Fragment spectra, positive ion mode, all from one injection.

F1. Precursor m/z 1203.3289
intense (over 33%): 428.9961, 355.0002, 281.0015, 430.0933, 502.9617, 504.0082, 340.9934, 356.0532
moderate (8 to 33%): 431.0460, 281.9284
Likely siloxane background ion. A better scan would help confirm this. It comes off at 1542 s.

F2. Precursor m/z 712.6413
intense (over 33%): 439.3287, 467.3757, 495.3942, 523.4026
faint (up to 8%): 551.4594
The ion is C43H86NO6+. A better scan would help confirm this. Much of the strong signal is not assigned to this ion. It comes off at 1543 s.

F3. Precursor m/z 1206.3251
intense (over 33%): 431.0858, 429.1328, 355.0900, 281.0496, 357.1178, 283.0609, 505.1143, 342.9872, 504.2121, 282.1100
Likely siloxane background ion. A better scan would help confirm this. It comes off at 1546 s.

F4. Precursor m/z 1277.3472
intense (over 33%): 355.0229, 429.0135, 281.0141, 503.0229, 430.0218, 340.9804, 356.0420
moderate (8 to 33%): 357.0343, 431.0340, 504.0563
Likely siloxane background ion. A better scan would help confirm this. It comes off at 1553 s.

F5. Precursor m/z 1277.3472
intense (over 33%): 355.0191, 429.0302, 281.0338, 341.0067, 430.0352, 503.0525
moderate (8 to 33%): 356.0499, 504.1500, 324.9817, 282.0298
Likely siloxane background ion. A better scan would help confirm this. It comes off at 1553 s.

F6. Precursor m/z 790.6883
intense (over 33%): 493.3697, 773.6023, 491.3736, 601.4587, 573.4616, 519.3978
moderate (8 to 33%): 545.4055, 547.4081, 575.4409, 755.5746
Best ion formula, uncertain: C49H92NO6+. Much of the strong signal is not assigned to this ion. It comes off at 1553 s.

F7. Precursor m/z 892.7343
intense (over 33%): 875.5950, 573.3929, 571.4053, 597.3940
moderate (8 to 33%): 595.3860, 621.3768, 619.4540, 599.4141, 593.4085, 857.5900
Best ion formula, uncertain: C57H98NO6+. A better scan would help confirm this. Much of the strong signal is not assigned to this ion. It comes off at 1559 s.

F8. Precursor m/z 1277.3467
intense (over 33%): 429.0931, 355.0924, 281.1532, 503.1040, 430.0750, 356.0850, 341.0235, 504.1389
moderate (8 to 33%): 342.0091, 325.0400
Likely siloxane background ion. A better scan would help confirm this. It comes off at 1562 s.

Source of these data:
Acquired on: LTQ Velos ETD
Run type: pooled QC
Method: LC-MS/MS lipidomics positive mode
Data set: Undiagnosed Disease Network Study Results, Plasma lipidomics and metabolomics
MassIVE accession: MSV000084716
